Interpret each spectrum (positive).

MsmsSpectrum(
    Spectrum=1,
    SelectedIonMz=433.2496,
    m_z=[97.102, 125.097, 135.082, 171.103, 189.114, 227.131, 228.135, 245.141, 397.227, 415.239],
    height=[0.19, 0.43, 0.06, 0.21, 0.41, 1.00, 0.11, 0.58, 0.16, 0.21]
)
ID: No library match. No confident formula. Neutral losses: H2O to 415.239, 2 H2O to 397.227. Low-mass fragments fit 97.102 C7H13+. It comes off at 291 s.

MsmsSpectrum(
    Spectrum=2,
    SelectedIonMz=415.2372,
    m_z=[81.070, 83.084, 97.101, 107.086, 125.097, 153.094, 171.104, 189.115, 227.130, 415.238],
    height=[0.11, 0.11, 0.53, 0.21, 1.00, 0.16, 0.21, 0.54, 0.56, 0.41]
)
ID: Best ion formula, uncertain: C21H35O8+. Estimated probability 0.67. It comes off at 292 s.
Peak assignments: 415.238 = precursor; 227.130 = C12H19O4+; 189.115 = C9H17O4+; 125.097 = C8H13O+; 107.086 = C8H11+; 97.101 = C7H13+; 83.084 = C6H11+; 81.070 = C6H9+

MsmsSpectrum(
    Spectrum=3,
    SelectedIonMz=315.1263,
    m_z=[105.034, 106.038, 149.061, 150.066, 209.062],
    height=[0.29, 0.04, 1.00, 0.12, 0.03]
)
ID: [M+H]+ of C18H18O5; probably Diethylene glycol dibenzoate, O=C(OCCOCCOC(=O)c1ccccc1)c1ccccc1 or a near isomer. Estimated probability 0.89. It comes off at 295 s.
Peak assignments: 149.061 = C9H9O2+; 105.034 = C7H5O+
Ranked candidates for C18H18O5 [M+H]+: Diethylene glycol dibenzoate, O=C(OCCOCCOC(=O)c1ccccc1)c1ccccc1 0.48; none of these 0.52

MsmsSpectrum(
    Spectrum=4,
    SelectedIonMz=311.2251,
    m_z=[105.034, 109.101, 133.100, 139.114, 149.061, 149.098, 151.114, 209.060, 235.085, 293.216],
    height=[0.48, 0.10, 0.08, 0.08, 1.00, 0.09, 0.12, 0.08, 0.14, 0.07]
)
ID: The ion is C18H31O4+. This scan alone may not settle the call. Estimated probability 0.91. It comes off at 298 s.
Peak assignments: 149.098 = C10H13O+; 149.061 = C9H9O2+; 139.114 = C9H15O+; 133.100 = C10H13+; 109.101 = C8H13+; 105.034 = C7H5O+

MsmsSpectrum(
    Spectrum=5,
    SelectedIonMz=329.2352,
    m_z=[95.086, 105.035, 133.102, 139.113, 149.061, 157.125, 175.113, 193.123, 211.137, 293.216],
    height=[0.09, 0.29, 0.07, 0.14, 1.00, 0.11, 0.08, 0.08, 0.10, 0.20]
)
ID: A weak lead: FA 18:2;O3, C18H32O5, [M+H]+. Estimated probability 0.57. It comes off at 300 s.
Peak assignments: 175.113 = C12H15O+; 149.061 = C9H9O2+; 139.113 = C9H15O+; 133.102 = C10H13+; 105.035 = C7H5O+; 95.086 = C7H11+

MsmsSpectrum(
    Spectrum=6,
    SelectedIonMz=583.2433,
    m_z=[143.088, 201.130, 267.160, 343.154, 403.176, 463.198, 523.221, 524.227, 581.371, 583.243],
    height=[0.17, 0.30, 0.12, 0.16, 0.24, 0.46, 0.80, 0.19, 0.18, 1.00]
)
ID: Best ion formula, uncertain: C26H40NaO13+. Estimated probability 0.58. It comes off at 302 s.
Peak assignments: 583.243 = precursor; 403.176 = C20H28NaO7+; 343.154 = C18H24NaO5+; 201.130 = C14H17O+; 143.088 = C11H11+

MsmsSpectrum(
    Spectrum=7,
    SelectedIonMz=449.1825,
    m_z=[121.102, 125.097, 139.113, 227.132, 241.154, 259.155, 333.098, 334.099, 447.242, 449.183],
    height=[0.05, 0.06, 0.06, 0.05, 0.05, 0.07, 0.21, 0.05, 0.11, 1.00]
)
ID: Best ion formula, uncertain: C21H30NaO9+. This scan alone may not settle the call. It comes off at 304 s.

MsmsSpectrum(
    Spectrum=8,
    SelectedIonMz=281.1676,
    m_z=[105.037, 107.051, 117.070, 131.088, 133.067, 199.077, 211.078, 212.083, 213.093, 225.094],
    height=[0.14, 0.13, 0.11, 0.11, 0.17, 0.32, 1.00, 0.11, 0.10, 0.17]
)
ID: Best ion formula, uncertain: C18H21N2O+. This scan alone may not settle the call. Some main peaks are unassigned, so the spectrum may be mixed. It comes off at 304 s.

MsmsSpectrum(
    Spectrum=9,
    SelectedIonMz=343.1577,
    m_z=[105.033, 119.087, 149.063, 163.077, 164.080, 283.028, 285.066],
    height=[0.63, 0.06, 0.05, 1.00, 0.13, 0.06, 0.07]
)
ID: [M+H]+ of C20H22O5; best candidate, uncertain: Di(propylene glycol) dibenzoate, CC(COCC(C)OC(=O)c1ccccc1)OC(=O)c1ccccc1. Estimated probability 0.61. It comes off at 305 s.
Peak assignments: 163.077 = C10H11O2+; 119.087 = C9H11+; 105.033 = C7H5O+
Ranked candidates for C20H22O5 [M+H]+: Di(propylene glycol) dibenzoate, CC(COCC(C)OC(=O)c1ccccc1)OC(=O)c1ccccc1 0.61; 2-(2-benzoyloxypropoxy)propyl benzoate, CC(COC(=O)c1ccccc1)OCC(C)OC(=O)c1ccccc1 0.11; 3-(3-benzoyloxypropoxy)propyl benzoate, O=C(OCCCOCCCOC(=O)c1ccccc1)c1ccccc1 0.10; 2-(1-benzoyloxypropan-2-yloxy)propyl benzoate, CC(COC(=O)c1ccccc1)OC(C)COC(=O)c1ccccc1 0.09; none of these 0.09

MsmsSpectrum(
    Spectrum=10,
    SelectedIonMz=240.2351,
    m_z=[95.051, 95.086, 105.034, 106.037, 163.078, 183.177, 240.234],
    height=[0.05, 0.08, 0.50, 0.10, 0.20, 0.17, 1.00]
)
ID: The ion is C15H30NO+. This scan alone may not settle the call. It comes off at 311 s.

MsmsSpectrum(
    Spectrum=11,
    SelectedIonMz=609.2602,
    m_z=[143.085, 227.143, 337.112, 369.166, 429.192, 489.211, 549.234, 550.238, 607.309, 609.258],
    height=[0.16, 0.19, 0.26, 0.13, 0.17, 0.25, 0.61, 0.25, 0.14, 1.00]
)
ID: C28H42NaO13+; most likely C28H42O13 as [M+Na]+. No structure assigned. This scan alone may not settle the call. Estimated probability 0.86. It comes off at 316 s.
Peak assignments: 609.258 = precursor; 429.192 = C22H30NaO7+; 369.166 = C20H26NaO5+

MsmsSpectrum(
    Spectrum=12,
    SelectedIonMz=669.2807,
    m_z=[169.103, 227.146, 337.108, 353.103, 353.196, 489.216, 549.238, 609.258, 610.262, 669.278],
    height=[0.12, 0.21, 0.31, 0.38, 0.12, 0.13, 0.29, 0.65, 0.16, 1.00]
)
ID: Best ion formula, uncertain: C30H46NaO15+. This scan alone may not settle the call. Estimated probability 0.73. It comes off at 317 s.
Peak assignments: 669.278 = precursor; 489.216 = C19H37O14+; 227.146 = C16H19O+; 169.103 = C13H13+

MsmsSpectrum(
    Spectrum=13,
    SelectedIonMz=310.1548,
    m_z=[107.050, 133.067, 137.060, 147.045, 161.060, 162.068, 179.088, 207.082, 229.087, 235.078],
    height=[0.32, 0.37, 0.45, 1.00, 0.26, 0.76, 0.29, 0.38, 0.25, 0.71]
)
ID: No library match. Candidate ion formulas, none certain: C18H20N3O2+ (92% of fragment height). If right, neutral C18H19N3O2, [M+H]+. If C18H20N3O2+: assigned ions: 235.078 C16H11O2+, 207.082 C15H11O+, 179.088 C14H11+, 161.060 C10H9O2+, 147.045 C9H7O2+, 137.060 C8H9O2+, 133.067 C9H9O+, 107.050 C7H7O+. It comes off at 321 s.

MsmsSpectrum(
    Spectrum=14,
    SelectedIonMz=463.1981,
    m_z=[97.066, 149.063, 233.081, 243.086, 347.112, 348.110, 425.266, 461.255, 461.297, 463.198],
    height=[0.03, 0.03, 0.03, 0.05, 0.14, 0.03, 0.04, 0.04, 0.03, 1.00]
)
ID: C22H32NaO9+; most likely C22H32O9 as [M+Na]+. No structure assigned. This scan alone may not settle the call. Estimated probability 0.81. It comes off at 322 s.
Peak assignments: 463.198 = precursor; 347.112 = C16H20NaO7+; 97.066 = C6H9O+

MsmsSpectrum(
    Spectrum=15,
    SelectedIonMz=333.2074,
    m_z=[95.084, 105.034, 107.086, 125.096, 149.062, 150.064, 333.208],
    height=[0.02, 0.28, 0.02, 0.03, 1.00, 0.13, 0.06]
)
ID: Best ion formula, uncertain: C20H29O4+. This scan alone may not settle the call. Estimated probability 0.83. It comes off at 329 s.
Peak assignments: 333.208 = precursor; 149.062 = C9H9O2+; 105.034 = C7H5O+

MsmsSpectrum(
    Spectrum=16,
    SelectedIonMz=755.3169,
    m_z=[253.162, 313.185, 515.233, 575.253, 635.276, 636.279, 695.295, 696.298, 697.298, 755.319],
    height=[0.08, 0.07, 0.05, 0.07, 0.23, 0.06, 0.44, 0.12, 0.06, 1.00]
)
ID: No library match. No confident formula. Neutral losses: C2H4O2 to 695.295, C6H12O6 to 575.253. It comes off at 331 s.

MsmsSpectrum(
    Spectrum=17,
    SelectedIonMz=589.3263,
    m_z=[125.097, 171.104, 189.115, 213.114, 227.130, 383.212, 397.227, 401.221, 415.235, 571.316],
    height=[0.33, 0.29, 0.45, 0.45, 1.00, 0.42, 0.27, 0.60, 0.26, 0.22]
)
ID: Best ion formula, uncertain: C29H49O12+. This ion alone may not settle the call. Estimated probability 0.78. It comes off at 338 s.
Peak assignments: 571.316 = C29H47O11+ (H2O lost); 415.235 = C21H35O8+; 401.221 = C20H33O8+; 397.227 = C21H33O7+; 383.212 = C20H31O7+; 227.130 = C12H19O4+; 213.114 = C11H17O4+; 171.104 = C9H15O3+; 125.097 = C8H13O+

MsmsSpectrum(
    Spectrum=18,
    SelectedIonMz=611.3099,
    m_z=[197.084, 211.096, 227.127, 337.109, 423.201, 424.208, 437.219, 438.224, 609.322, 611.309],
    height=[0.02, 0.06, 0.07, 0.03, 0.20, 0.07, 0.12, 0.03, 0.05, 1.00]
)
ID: Best ion formula, uncertain: C29H48NaO12+. It comes off at 339 s.
Peak assignments: 611.309 = precursor; 337.109 = C11H22NaO10+

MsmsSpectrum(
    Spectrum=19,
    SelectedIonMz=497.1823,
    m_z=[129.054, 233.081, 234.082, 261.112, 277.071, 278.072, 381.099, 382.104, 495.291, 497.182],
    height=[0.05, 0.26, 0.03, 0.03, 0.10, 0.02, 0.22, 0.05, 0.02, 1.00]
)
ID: C25H30NaO9+; most likely C25H30O9 as [M+Na]+. No structure assigned. Class: Benzene and substituted derivatives. This scan alone may not settle the call. Estimated probability 0.86. It comes off at 342 s.
Peak assignments: 497.182 = precursor; 381.099 = C19H18NaO7+

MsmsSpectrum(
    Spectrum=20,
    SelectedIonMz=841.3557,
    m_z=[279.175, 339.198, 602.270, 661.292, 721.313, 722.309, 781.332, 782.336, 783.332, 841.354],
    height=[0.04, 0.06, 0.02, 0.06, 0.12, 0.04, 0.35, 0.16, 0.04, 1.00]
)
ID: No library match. No confident formula. Neutral losses: C2H4O2 to 781.332, C6H12O6 to 661.292. It comes off at 342 s.

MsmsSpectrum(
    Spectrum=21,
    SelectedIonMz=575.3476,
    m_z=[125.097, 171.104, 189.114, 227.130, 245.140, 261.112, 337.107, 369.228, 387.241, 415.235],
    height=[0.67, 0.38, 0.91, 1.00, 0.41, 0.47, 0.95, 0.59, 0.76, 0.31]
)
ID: Best ion formula, uncertain: C29H51O11+. It comes off at 343 s.
Peak assignments: 415.235 = C21H35O8+; 387.241 = C20H35O7+; 369.228 = C20H33O6+; 261.112 = C15H17O4+; 245.140 = C12H21O5+; 227.130 = C12H19O4+; 189.114 = C9H17O4+; 171.104 = C9H15O3+; 125.097 = C8H13O+

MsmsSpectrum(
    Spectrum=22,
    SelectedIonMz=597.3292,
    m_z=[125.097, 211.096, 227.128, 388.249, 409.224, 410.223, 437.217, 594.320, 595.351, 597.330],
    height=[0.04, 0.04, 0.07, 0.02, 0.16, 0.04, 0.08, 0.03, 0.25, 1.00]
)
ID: The ion is C29H50NaO11+. Class: Glycerolipids. This scan alone may not settle the call. Estimated probability 0.95. It comes off at 343 s.
Peak assignments: 597.330 = precursor; 437.217 = C21H34NaO8+; 125.097 = C8H13O+

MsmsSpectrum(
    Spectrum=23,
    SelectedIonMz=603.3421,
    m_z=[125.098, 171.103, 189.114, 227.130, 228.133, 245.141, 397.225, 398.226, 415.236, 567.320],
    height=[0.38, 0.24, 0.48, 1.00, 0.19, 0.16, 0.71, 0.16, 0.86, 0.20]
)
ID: Best ion formula, uncertain: C30H51O12+. It comes off at 350 s.
Peak assignments: 567.320 = C30H47O10+ (2 H2O lost); 415.236 = C21H35O8+; 397.225 = C21H33O7+; 245.141 = C12H21O5+; 227.130 = C12H19O4+; 189.114 = C9H17O4+; 171.103 = C9H15O3+; 125.098 = C8H13O+

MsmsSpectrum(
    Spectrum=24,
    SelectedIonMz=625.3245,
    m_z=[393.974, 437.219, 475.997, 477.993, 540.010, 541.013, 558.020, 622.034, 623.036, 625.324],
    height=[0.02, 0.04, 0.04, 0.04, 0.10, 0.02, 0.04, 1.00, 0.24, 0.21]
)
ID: Best ion formula, uncertain: C30H50NaO12+. This scan alone may not settle the call. Some main peaks are unassigned, so the spectrum may be mixed. It comes off at 350 s.

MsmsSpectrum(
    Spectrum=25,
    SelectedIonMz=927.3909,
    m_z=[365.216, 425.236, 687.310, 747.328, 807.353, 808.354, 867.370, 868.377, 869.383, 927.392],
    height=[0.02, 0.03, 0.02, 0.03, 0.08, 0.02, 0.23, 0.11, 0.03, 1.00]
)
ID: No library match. No confident formula. Neutral losses: C2H4O2 to 867.370, C6H12O6 to 747.328. It comes off at 352 s.

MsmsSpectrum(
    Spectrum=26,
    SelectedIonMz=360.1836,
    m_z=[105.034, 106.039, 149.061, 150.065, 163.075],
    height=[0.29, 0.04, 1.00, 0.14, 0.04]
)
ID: Best ion formula, uncertain: C20H26NO5+. Estimated probability 0.53. It comes off at 361 s.
Peak assignments: 149.061 = C9H9O2+; 105.034 = C7H5O+

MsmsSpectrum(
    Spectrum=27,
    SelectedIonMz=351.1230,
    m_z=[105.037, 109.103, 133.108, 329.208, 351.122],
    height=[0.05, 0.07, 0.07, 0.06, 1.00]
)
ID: The ion is C21H19O5+. This scan alone may not settle the call. It comes off at 381 s.

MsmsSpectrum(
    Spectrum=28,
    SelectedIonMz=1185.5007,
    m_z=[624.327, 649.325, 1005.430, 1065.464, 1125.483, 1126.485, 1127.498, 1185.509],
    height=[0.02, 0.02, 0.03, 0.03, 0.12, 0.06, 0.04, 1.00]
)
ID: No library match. No confident formula. Neutral losses: C2H4O2 to 1125.483, C6H12O6 to 1005.430. It comes off at 383 s.

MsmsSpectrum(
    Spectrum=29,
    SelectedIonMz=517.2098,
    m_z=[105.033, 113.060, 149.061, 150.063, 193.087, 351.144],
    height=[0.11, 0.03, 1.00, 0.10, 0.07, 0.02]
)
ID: Best ion formula, uncertain: C27H33O10+. Estimated probability 0.90. It comes off at 386 s.
Peak assignments: 193.087 = C11H13O3+; 149.061 = C9H9O2+; 105.033 = C7H5O+

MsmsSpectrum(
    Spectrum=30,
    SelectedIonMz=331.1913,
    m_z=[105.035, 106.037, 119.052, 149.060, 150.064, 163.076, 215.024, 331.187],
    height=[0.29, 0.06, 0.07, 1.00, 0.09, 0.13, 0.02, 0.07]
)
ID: [M+Na]+ of C18H28O4; best candidate, uncertain: 2-(2-heptoxyethoxy)ethyl benzoate, CCCCCCCOCCOCCOC(=O)c1ccccc1. Estimated probability 0.58. It comes off at 386 s.
Peak assignments: 331.187 = precursor; 163.076 = C10H11O2+; 149.060 = C9H9O2+; 105.035 = C7H5O+
Ranked candidates for C18H28O4 [M+Na]+: 2-(2-heptoxyethoxy)ethyl benzoate, CCCCCCCOCCOCCOC(=O)c1ccccc1 0.58; none of these 0.42

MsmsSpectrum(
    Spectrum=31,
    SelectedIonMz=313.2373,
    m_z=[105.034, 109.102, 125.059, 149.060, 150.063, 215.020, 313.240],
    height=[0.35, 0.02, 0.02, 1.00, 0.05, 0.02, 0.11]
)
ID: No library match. Candidate ion formulas, none certain: C18H33O4+ (77% of fragment height). If right, neutral C18H32O4, [M+H]+. If C18H33O4+: fragment formulas: 149.060 C9H9O2+, 105.034 C7H5O+. It comes off at 393 s.

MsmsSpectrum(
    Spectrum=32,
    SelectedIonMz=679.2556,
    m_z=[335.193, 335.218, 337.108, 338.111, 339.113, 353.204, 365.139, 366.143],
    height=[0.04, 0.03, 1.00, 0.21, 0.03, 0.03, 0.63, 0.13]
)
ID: Best ion formula, uncertain: C38H40NaO10+. This ion alone may not settle the call. Estimated probability 0.66. It comes off at 394 s.

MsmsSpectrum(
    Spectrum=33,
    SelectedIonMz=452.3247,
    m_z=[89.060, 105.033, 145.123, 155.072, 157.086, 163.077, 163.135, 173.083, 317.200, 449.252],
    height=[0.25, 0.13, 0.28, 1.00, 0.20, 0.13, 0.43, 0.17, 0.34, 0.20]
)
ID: [M+NH4]+ of C22H42O8; best candidate, uncertain: Bis[2-(2-butoxyethoxy)ethyl] hexandioate, CCCCOCCOCCOC(=O)CCCCC(=O)OCCOCCOCCCC. Estimated probability 0.69. It comes off at 399 s.
Peak assignments: 173.083 = C8H13O4+; 163.135 = C8H19O3+; 163.077 = C10H11O2+; 157.086 = C8H13O3+; 155.072 = C8H11O3+; 145.123 = C8H17O2+; 105.033 = C7H5O+; 89.060 = C4H9O2+
Ranked candidates for C22H42O8 [M+NH4]+: Bis[2-(2-butoxyethoxy)ethyl] hexandioate, CCCCOCCOCCOC(=O)CCCCC(=O)OCCOCCOCCCC 0.69; bis[2-[2-(2-methylpropoxy)ethoxy]ethyl] hexanedioate, CC(C)COCCOCCOC(=O)CCCCC(=O)OCCOCCOCC(C)C 0.07; bis[2-(2-butoxyethoxy)ethyl] 3-methylpentanedioate, CCCCOCCOCCOC(=O)CC(C)CC(=O)OCCOCCOCCCC 0.03; none of these 0.21

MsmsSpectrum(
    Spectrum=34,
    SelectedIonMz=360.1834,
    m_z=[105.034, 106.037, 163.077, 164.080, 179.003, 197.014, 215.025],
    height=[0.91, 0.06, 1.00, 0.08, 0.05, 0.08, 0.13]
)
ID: Best ion formula, uncertain: C20H26NO5+. This ion alone may not settle the call. Estimated probability 0.62. It comes off at 404 s.
Peak assignments: 163.077 = C10H11O2+; 105.034 = C7H5O+

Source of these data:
Sample origin: Homo sapiens
Instrument: maXis
Preparation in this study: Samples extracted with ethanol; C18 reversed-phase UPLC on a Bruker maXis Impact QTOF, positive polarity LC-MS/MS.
Method: C18 RP-UPLC maXis Impact positive mode
Clinical group: healthy late preterm infant
Material: skin swab
